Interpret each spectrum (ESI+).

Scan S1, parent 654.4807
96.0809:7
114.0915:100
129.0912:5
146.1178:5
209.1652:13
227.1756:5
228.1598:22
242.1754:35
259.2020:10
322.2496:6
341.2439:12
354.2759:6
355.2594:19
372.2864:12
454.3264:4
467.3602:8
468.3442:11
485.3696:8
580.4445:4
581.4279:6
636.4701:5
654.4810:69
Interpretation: Low-mass fragments fit 129.0912 C7H13O2+, 114.0915 C6H12NO+, 96.0809 C6H10N+. It comes off at 6.2 min.

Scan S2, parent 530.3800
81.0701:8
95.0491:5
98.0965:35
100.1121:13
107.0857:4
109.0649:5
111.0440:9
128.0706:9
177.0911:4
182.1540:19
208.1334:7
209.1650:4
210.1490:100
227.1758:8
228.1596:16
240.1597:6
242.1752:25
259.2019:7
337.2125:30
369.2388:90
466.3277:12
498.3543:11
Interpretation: Mass differences fit CH4O to 498.3543. Ranked ion formulas (unconfirmed): C27H52N3O7+ (score 0.58, explains 93%). Under C27H52N3O7+: main product ions: 498.3543 C26H48N3O6+, 466.3277 C25H44N3O5+, 369.2388 C19H33N2O5+, 259.2019 C13H27N2O3+, 242.1752 C13H24NO3+, 240.1597 C13H22NO3+, 228.1596 C12H22NO3+, 227.1758 C12H23N2O2+, 210.1490 C12H20NO2+, 209.1650 C12H21N2O+, 208.1334 C12H18NO2+, 182.1540 C11H20NO+, 128.0706 C6H10NO2+, 111.0440 C6H7O2+, 109.0649 C7H9O+, 100.1121 C6H14N+, 98.0965 C6H12N+, 95.0491 C6H7O+, 81.0701 C6H9+. It comes off at 6.8 min.

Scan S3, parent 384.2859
114.0914:100 [C6H12NO+]
115.0754:8 [C6H11O2+]
117.0910:96 [C6H13O2+]
175.1330:36 [C9H19O3+]
209.1649:6 [C12H21N2O+]
228.1599:11 [C12H22NO3+]
233.1746:9 [C12H25O4+]
271.1328:6
285.1486:6
289.1434:7
303.1591:11
307.1538:6
317.1384:7
321.1331:6
321.1697:7
331.1539:11
341.2436:7 [C18H33N2O4+]
349.1273:8
349.1647:19
367.1371:7
367.1757:12
367.2691:25
Interpretation: Best ion formula, uncertain: C20H38N3O4+. Another ion of the same compound would help confirm this. (p = 0.79). It comes off at 6.4 min.

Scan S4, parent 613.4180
100.0759:10 [C5H10NO+]
100.1122:26 [C6H14N+]
111.0443:8 [C6H7O2+]
114.0552:16 [C5H8NO2+]
114.0916:8 [C6H12NO+]
115.0756:7 [C6H11O2+]
128.0707:11 [C6H10NO2+]
129.0549:6 [C6H9O3+]
182.1542:22 [C11H20NO+]
196.1334:50 [C11H18NO2+]
209.1652:14 [C12H21N2O+]
210.1492:100 [C12H20NO2+]
227.1756:9 [C12H23N2O2+]
228.1598:26 [C12H22NO3+]
242.1755:14 [C13H24NO3+]
259.2022:9 [C13H27N2O3+]
323.1971:17 [C17H27N2O4+]
337.2127:13 [C18H29N2O4+]
355.2224:11 [C18H31N2O5+]
369.2390:15 [C19H33N2O5+]
581.3919:20 [C30H53N4O7+]
613.4185:54 [C31H57N4O8+ (precursor)]
Interpretation: C31H57N4O8+; most likely C31H56N4O8 as [M+H]+. No structure assigned. Likely class: Fatty Acyls. (p = 0.86). It comes off at 6.5 min.

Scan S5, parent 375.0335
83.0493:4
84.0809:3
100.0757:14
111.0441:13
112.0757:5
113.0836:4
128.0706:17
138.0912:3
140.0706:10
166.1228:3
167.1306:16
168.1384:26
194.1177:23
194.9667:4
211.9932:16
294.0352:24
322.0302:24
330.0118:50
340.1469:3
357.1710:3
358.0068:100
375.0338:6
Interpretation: Mass differences fit NH3 to 358.0068, CH3NO to 330.0118. Ranked ion formulas (unconfirmed): C15H17Cl2N2O3S+ (score 0.60, explains 91%). The first would be C15H16Cl2N2O3S as [M+H]+. Under C15H17Cl2N2O3S+: fragments: 358.0068 C15H14Cl2NO3S+, 330.0118 C14H14Cl2NO2S+, 294.0352 C14H13ClNO2S+, 211.9932 C9H7ClNOS+, 194.1177 C11H16NO2+, 140.0706 C7H10NO2+, 128.0706 C6H10NO2+, 112.0757 C6H10NO+, 111.0441 C6H7O2+, 100.0757 C5H10NO+. It comes off at 6.1 min.

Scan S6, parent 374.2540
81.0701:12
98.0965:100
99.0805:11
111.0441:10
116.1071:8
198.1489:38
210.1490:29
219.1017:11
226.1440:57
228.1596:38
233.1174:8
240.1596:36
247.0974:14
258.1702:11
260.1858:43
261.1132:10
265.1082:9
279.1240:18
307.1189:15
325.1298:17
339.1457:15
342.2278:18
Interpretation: Mass differences fit CH4O to 342.2278. Low-mass fragments fit 116.1071 C6H14NO+, 111.0441 C6H7O2+, 99.0805 C6H11O+, 98.0965 C6H12N+, 81.0701 C6H9+. Ranked ion formulas (unconfirmed): C19H36NO6+ (score 0.50, explains 69%). It comes off at 6.8 min.

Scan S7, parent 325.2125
83.0493:3
84.0446:3
96.0445:53 [C5H6NO+]
98.0965:12 [C6H12N+]
101.0598:2
110.0601:12 [C6H8NO+]
111.0441:5 [C6H7O2+]
114.0916:3
115.0754:3
129.0547:5 [C6H9O3+]
138.1279:3
166.1228:100 [C10H16NO+]
173.0963:2
180.1384:10 [C11H18NO+]
183.1493:19 [C10H19N2O+]
219.1020:3
247.0963:3
251.1760:2
293.1861:59 [C16H25N2O3+]
307.1540:3
308.1138:5
325.2122:22 [C17H29N2O4+ (precursor)]
Interpretation: C17H29N2O4+; most likely C17H28N2O4 as [M+H]+. No structure assigned. (p = 0.78). It comes off at 6.0 min.

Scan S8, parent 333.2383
83.0492:2
96.0808:26 [C6H10N+]
97.0648:3
111.0441:8 [C6H7O2+]
114.0914:100 [C6H12NO+]
115.0754:4
129.0547:3
129.0910:21 [C7H13O2+]
143.0704:4
146.1176:12 [C7H16NO2+]
161.0809:3
178.1226:6 [C11H16NO+]
180.1384:4 [C11H18NO+]
206.1176:26
224.1283:50
228.1596:14 [C12H22NO3+]
242.1387:2
256.1544:74 [C13H22NO4+]
273.1220:2
288.1807:63 [C14H26NO5+]
301.1178:3
315.1593:2
Interpretation: C16H33N2O5+; most likely C16H29NO5 as [M+NH4]+. No structure assigned. (p = 0.76). It comes off at 6.2 min.

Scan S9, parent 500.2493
95.0492:60 [C6H7O+]
109.0649:59 [C7H9O+]
135.0804:61 [C9H11O+]
299.1280:57
313.1432:58
327.1224:59
341.1382:66
355.1546:66 [C21H23O5+]
359.1493:68
373.1274:60
373.1653:58 [C21H25O6+]
387.1428:70 [C21H23O7+]
387.1813:72 [C22H27O6+]
401.2035:57 [C19H31NO8+•]
405.1508:80
415.1819:65
419.1647:62
433.1392:89
447.2096:92 [C20H33NO10+•]
451.1529:71
465.1628:100
465.2177:74
Interpretation: Composition C24H38NO10+; not identified further. This scan alone may not settle the call. (p = 0.96). It comes off at 6.6 min.

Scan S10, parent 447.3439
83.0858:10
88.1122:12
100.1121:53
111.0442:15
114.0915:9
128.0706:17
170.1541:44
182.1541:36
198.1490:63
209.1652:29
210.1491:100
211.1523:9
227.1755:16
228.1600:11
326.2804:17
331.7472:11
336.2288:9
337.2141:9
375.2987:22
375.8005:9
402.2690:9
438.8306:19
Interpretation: Low-mass fragments fit 170.1541 C10H20NO+, 128.0706 C6H10NO2+, 114.0915 C6H12NO+, 111.0442 C6H7O2+, 100.1121 C6H14N+, 88.1122 C5H14N+, 83.0858 C6H11+. Ranked ion formulas (unconfirmed): C23H47N2O6+ (score 0.13, explains 78%). It comes off at 6.6 min.

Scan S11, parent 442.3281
100.1121:25 [C6H14N+]
114.0915:46 [C6H12NO+]
128.0707:13 [C6H10NO2+]
170.1541:62 [C10H20NO+]
182.1541:21 [C11H20NO+]
198.1489:95 [C11H20NO2+]
209.1649:17 [C12H21N2O+]
210.1490:100 [C12H20NO2+]
228.1597:29 [C12H22NO3+]
245.1860:20 [C12H25N2O3+]
297.2544:14 [C17H33N2O2+]
329.1390:15
337.2121:22
347.1500:17
361.1654:15
375.1449:17
379.1765:12
389.1597:16
393.1565:13
407.1714:27
424.3176:38 [C23H42N3O4+]
442.3294:61 [C23H44N3O5+ (precursor)]
Interpretation: C23H44N3O5+; most likely C23H43N3O5 as [M+H]+. No structure assigned. (p = 0.88). It comes off at 6.4 min.

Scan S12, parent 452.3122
96.0808:22 [C6H10N+]
110.0602:64 [C6H8NO+]
114.0915:38 [C6H12NO+]
129.0911:24 [C7H13O2+]
180.1384:100 [C11H18NO+]
197.1646:15 [C11H21N2O+]
206.1178:17 [C12H16NO2+]
224.1286:25 [C12H18NO3+]
256.1548:28 [C13H22NO4+]
307.2015:48 [C17H27N2O3+]
311.1650:10
339.1602:10
353.1757:11
357.1712:13
371.1870:19
389.1543:11
399.1813:20
417.1517:13
417.1924:34
435.1626:14
435.2139:20
452.3116:73 [C24H42N3O5+ (precursor)]
Interpretation: Best ion formula, uncertain: C24H42N3O5+. (p = 0.84). It comes off at 6.7 min.

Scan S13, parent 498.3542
81.0701:10 [C6H9+]
98.0965:44 [C6H12N+]
100.1121:16 [C6H14N+]
111.0441:10 [C6H7O2+]
128.0706:11 [C6H10NO2+]
182.1540:22 [C11H20NO+]
208.1336:8 [C12H18NO2+]
210.1490:100 [C12H20NO2+]
227.1759:7 [C12H23N2O2+]
228.1597:17 [C12H22NO3+]
240.1594:7 [C13H22NO3+]
242.1752:23 [C13H24NO3+]
259.2016:7 [C13H27N2O3+]
337.2125:30 [C18H29N2O4+]
369.2389:58 [C19H33N2O5+]
385.1645:7
403.1780:8
417.1959:6
431.1721:7
445.1809:7
449.1834:8
463.1984:13
Interpretation: C26H48N3O6+; most likely C26H47N3O6 as [M+H]+. No structure assigned. (p = 0.72). It comes off at 6.8 min.

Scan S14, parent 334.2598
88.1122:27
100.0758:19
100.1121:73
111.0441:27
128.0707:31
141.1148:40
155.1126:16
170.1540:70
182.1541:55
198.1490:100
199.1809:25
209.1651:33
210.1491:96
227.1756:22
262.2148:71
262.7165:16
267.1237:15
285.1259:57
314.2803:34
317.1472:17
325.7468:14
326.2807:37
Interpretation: Low-mass fragments fit 170.1540 C10H20NO+, 128.0707 C6H10NO2+, 111.0441 C6H7O2+, 100.1121 C6H14N+, 100.0758 C5H10NO+, 88.1122 C5H14N+. Ranked ion formulas (unconfirmed): C17H36NO5+ (score 0.10, explains 47%). It comes off at 6.4 min.

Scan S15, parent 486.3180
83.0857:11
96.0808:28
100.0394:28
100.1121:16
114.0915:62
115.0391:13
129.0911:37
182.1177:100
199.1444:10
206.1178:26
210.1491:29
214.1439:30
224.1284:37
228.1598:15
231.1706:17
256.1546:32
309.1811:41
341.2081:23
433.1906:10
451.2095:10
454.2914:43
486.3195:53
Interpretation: Mass differences fit CH4O to 454.2914. Ranked ion formulas (unconfirmed): C24H44N3O7+ (score 0.60, explains 94%). The first would be C24H43N3O7 as [M+H]+. Under C24H44N3O7+: fragments: 454.2914 C23H40N3O6+, 341.2081 C17H29N2O5+, 309.1811 C16H25N2O4+, 256.1546 C13H22NO4+, 231.1706 C11H23N2O3+, 228.1598 C12H22NO3+, 224.1284 C12H18NO3+, 214.1439 C11H20NO3+, 210.1491 C12H20NO2+, 206.1178 C12H16NO2+, 199.1444 C10H19N2O2+, 182.1177 C10H16NO2+, 129.0911 C7H13O2+, 115.0391 C5H7O3+, 114.0915 C6H12NO+, 100.1121 C6H14N+, 100.0394 C4H6NO2+, 96.0808 C6H10N+, 83.0857 C6H11+. It comes off at 6.1 min.

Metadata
Source given for the study: environmental samples
MS platform: Q Exactive
Study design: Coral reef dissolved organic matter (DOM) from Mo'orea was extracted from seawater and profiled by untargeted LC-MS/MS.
Method: Q Exactive LC-MS/MS, PPL extract
Material: seawater DOM (PPL extract)
Setting: coral reef, Mo'orea
Title: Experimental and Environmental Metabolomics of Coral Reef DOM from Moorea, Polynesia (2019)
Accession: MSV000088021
